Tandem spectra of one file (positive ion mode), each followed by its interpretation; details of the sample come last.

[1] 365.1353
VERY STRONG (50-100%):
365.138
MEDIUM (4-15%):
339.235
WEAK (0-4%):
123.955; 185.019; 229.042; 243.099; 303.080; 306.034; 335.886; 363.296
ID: Composition C20H22NaO5+; not identified further. Another ion of the same compound would help confirm this. Elutes at 0.8 min.

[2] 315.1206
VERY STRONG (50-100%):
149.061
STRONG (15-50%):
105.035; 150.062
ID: Likely Diethylene glycol dibenzoate, O=C(OCCOCCOC(=O)c1ccccc1)c1ccccc1 (C18H18O5, [M+H]+). A better scan would help confirm this. Confidence 0.87. Elutes at 0.8 min.
Structure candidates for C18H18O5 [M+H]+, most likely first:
Diethylene glycol dibenzoate, O=C(OCCOCCOC(=O)c1ccccc1)c1ccccc1 0.87
none of these 0.13
Peak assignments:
149.061 C9H9O2+ (*CCOC(=O)c1ccccc1)
105.035 C7H5O+ benzoyl

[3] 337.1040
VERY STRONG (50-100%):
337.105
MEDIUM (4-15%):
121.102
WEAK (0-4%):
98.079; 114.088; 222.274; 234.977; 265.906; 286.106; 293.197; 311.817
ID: Best ion formula, uncertain: C18H18NaO5+. A better scan would help confirm this. Elutes at 1.1 min.

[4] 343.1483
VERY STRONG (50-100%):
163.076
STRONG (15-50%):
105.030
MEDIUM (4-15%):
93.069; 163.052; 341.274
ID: Candidate ion formulas, none certain: C15H23N2O7+, score 0.14. Elutes at 1.5 min.

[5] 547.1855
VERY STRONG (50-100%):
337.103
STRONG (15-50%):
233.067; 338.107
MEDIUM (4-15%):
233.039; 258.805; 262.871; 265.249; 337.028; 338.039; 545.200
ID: Candidate ion formulas, none certain: C25H31N4O8S+, score 0.10. Elutes at 1.5 min.

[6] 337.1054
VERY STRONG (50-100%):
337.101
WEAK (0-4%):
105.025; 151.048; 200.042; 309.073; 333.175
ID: Composition C18H18NaO5+; not identified further. Another ion of the same compound would help confirm this. Elutes at 1.5 min.

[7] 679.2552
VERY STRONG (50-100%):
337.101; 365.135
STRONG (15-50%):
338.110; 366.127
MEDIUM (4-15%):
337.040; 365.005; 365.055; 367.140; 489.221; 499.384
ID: Candidate ion formulas, none certain: C33H43O15+, score 0.30. Elutes at 1.7 min.

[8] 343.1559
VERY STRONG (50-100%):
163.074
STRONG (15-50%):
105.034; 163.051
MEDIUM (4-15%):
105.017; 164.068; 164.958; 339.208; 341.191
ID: Likely Di(propylene glycol) dibenzoate, CC(COCC(C)OC(=O)c1ccccc1)OC(=O)c1ccccc1 (C20H22O5, [M+H]+). A better scan would help confirm this. Confidence 0.72. Elutes at 2.0 min.
Structure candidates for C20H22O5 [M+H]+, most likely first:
Di(propylene glycol) dibenzoate, CC(COCC(C)OC(=O)c1ccccc1)OC(=O)c1ccccc1 0.72
2-(2-benzoyloxypropoxy)propyl benzoate, CC(COC(=O)c1ccccc1)OCC(C)OC(=O)c1ccccc1 0.12
2-(1-benzoyloxypropan-2-yloxy)propyl benzoate, CC(COC(=O)c1ccccc1)OC(C)COC(=O)c1ccccc1 0.03
none of these 0.13
Peak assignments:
163.074 C10H11O2+ (*CC(C)OC(=O)c1ccccc1)
105.034 C7H5O+ benzoyl
105.017 C3H5O4+

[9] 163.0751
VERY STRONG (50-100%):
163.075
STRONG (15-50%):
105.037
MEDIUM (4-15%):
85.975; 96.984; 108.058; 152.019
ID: Best ion formula, uncertain: C10H11O2+. Elutes at 2.2 min.

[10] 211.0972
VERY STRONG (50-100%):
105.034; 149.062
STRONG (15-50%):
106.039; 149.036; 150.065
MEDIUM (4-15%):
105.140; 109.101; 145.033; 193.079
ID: Composition C11H15O4+; not identified further. A better scan would help confirm this. Some main peaks are unassigned, so the spectrum may be mixed. Elutes at 2.4 min.

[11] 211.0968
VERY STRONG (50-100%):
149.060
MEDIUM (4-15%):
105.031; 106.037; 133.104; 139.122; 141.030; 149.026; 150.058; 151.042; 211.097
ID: Likely 2-(2-Hydroxyethoxy)ethyl benzoate, O=C(OCCOCCO)c1ccccc1 (C11H14O4, [M+H]+). Class: Benzene and substituted derivatives. A better scan would help confirm this. Confidence 0.74. Elutes at 2.9 min.
Structure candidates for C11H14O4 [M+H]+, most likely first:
2-(2-Hydroxyethoxy)ethyl benzoate, O=C(OCCOCCO)c1ccccc1 0.74
none of these 0.26
Peak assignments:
211.097 precursor
149.060 C9H9O2+ (*CCOC(=O)c1ccccc1)

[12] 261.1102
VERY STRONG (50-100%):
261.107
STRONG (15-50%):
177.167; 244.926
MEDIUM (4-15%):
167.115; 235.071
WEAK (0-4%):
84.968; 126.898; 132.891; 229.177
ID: Best ion formula, uncertain: C13H18NaO4+. Another ion of the same compound would help confirm this. Elutes at 2.9 min.

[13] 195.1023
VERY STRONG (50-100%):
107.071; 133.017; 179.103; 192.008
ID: Best ion formula, uncertain: C11H15O3+. A better scan would help confirm this. Elutes at 3.0 min.

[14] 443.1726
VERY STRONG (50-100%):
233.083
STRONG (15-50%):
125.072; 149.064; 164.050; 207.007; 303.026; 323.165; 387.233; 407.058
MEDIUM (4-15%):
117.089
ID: Candidate ion formulas, none certain: C22H27N4O4S+, score 0.16. Elutes at 3.7 min.

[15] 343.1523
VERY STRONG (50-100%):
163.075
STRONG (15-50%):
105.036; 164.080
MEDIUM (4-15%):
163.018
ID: Likely Di(propylene glycol) dibenzoate, CC(COCC(C)OC(=O)c1ccccc1)OC(=O)c1ccccc1 (C20H22O5, [M+H]+). A better scan would help confirm this. Confidence 0.74. Elutes at 4.3 min.
Structure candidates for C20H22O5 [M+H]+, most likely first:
Di(propylene glycol) dibenzoate, CC(COCC(C)OC(=O)c1ccccc1)OC(=O)c1ccccc1 0.74
2-(2-benzoyloxypropoxy)propyl benzoate, CC(COC(=O)c1ccccc1)OCC(C)OC(=O)c1ccccc1 0.04
none of these 0.22
Peak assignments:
163.075 C10H11O2+ (*CC(C)OC(=O)c1ccccc1)

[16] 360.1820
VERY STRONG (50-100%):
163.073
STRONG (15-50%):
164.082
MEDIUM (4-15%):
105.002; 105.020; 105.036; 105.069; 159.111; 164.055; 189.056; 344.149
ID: Composition C20H26NO5+; not identified further. A better scan would help confirm this. Some main peaks are unassigned, so the spectrum may be mixed. Elutes at 4.3 min.

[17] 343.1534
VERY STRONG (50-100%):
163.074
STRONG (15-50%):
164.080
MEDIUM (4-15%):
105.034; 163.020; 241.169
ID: Likely Di(propylene glycol) dibenzoate, CC(COCC(C)OC(=O)c1ccccc1)OC(=O)c1ccccc1 (C20H22O5, [M+H]+). A better scan would help confirm this. Confidence 0.72. Elutes at 4.8 min.
Structure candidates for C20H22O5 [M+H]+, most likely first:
Di(propylene glycol) dibenzoate, CC(COCC(C)OC(=O)c1ccccc1)OC(=O)c1ccccc1 0.72
2-(2-benzoyloxypropoxy)propyl benzoate, CC(COC(=O)c1ccccc1)OCC(C)OC(=O)c1ccccc1 0.06
3-(3-benzoyloxypropoxy)propyl benzoate, O=C(OCCCOCCCOC(=O)c1ccccc1)c1ccccc1 0.06
none of these 0.16
Peak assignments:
163.074 C10H11O2+ (*CC(C)OC(=O)c1ccccc1)
105.034 C7H5O+ benzoyl

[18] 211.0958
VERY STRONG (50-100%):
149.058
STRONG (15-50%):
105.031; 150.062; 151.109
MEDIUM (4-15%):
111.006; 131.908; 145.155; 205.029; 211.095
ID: Composition C11H15O4+; not identified further. A better scan would help confirm this. Some main peaks are unassigned, so the spectrum may be mixed. Elutes at 5.2 min.

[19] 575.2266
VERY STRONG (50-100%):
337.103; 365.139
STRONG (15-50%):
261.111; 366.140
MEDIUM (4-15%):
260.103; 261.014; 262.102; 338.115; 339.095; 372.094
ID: Ion C31H36NaO9+, likely [M+Na]+ of C31H36O9; structure open. Confidence 0.74. Elutes at 5.4 min.
Peak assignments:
337.103 C18H18NaO5+

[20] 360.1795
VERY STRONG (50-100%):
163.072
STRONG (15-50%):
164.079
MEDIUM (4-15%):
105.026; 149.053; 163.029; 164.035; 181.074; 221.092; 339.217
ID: Composition C20H26NO5+; not identified further. A better scan would help confirm this. Some main peaks are unassigned, so the spectrum may be mixed. Elutes at 5.4 min.

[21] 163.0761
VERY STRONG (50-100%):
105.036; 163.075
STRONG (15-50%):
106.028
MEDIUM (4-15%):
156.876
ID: Composition C10H11O2+; not identified further. A better scan would help confirm this. Elutes at 5.6 min.

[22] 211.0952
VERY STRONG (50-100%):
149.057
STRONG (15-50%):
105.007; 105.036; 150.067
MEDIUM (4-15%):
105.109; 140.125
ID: Composition C11H15O4+; not identified further. A better scan would help confirm this. Some main peaks are unassigned, so the spectrum may be mixed. Elutes at 5.7 min.

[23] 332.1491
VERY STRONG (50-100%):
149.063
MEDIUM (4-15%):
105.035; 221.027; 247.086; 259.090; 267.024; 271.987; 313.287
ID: Composition C18H22NO5+; not identified further. A better scan would help confirm this. Some main peaks are unassigned, so the spectrum may be mixed. Elutes at 5.8 min.

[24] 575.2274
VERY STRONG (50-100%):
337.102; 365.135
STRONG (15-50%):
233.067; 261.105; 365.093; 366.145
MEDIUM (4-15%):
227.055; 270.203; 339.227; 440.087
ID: Best ion formula, uncertain: C31H36NaO9+. A better scan would help confirm this. Confidence 0.71. Elutes at 6.0 min.
Peak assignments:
337.102 C18H18NaO5+
233.067 C9H13O7+
227.055 C10H11O6+

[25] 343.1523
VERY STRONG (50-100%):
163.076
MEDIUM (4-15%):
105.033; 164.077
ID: [M+H]+ of C20H22O5; best candidate, uncertain: Di(propylene glycol) dibenzoate, CC(COCC(C)OC(=O)c1ccccc1)OC(=O)c1ccccc1. A better scan would help confirm this. Confidence 0.53. Elutes at 6.5 min.
Structure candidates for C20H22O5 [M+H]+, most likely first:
Di(propylene glycol) dibenzoate, CC(COCC(C)OC(=O)c1ccccc1)OC(=O)c1ccccc1 0.53
2-(2-benzoyloxypropoxy)propyl benzoate, CC(COC(=O)c1ccccc1)OCC(C)OC(=O)c1ccccc1 0.07
3-(3-benzoyloxypropoxy)propyl benzoate, O=C(OCCCOCCCOC(=O)c1ccccc1)c1ccccc1 0.06
none of these 0.34
Peak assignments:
163.076 C10H11O2+
105.033 C7H5O+

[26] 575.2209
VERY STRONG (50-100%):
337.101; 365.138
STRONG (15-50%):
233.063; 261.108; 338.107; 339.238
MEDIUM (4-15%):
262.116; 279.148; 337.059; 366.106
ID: Ion C31H36NaO9+, likely [M+Na]+ of C31H36O9; structure open. A better scan would help confirm this. Confidence 0.72. Elutes at 6.6 min.
Peak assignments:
337.101 C18H18NaO5+
337.059 C15H13O9+
261.108 C13H18NaO4+
233.063 C7H14NaO7+

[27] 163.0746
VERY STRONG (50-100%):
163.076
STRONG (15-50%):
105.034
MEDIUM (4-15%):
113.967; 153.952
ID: Ion C10H11O2+, likely [M+H]+ of C10H10O2; structure open. Elutes at 6.6 min.

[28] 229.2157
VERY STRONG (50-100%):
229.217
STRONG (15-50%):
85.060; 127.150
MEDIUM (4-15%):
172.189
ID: Best ion formula, uncertain: C14H29O2+. Elutes at 7.0 min.

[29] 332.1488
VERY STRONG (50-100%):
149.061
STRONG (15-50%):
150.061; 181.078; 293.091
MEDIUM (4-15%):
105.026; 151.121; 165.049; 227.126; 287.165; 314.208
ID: Best ion formula, uncertain: C18H22NO5+. A better scan would help confirm this. Some main peaks are unassigned, so the spectrum may be mixed. Elutes at 7.5 min.

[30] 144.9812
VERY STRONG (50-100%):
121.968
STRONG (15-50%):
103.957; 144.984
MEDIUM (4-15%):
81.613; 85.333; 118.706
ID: Best ion formula, uncertain: C5H2N2NaS+. A better scan would help confirm this. Some main peaks are unassigned, so the spectrum may be mixed. Elutes at 8.5 min.

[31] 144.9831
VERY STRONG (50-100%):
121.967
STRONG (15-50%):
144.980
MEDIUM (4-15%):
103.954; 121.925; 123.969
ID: Composition C5H2N2NaS+; not identified further. A better scan would help confirm this. Some main peaks are unassigned, so the spectrum may be mixed. Elutes at 8.8 min.

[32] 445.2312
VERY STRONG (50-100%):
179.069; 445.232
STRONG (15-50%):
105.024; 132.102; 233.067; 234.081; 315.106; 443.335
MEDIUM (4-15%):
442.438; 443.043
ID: Best ion formula, uncertain: C20H39NaO7P+. Another ion of the same compound would help confirm this. Elutes at 8.8 min.

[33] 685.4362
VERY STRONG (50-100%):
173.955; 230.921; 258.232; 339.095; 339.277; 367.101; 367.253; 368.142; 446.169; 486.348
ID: Best ion formula, uncertain: C42H63NaO4P+. Another ion of the same compound would help confirm this. Elutes at 9.2 min.

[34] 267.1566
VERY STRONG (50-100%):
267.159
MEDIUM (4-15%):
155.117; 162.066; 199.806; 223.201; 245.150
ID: Best ion formula, uncertain: C15H23O4+. A better scan would help confirm this. Elutes at 9.3 min.

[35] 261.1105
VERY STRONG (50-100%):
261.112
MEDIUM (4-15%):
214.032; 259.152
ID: Best ion formula, uncertain: C13H18NaO4+. Another ion of the same compound would help confirm this. Elutes at 9.5 min.

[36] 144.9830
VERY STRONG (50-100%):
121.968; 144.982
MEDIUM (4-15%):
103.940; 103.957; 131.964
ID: Best ion formula, uncertain: C5H2N2NaS+. A better scan would help confirm this. Some main peaks are unassigned, so the spectrum may be mixed. Elutes at 9.8 min.

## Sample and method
Acquired on: maXis
Sample: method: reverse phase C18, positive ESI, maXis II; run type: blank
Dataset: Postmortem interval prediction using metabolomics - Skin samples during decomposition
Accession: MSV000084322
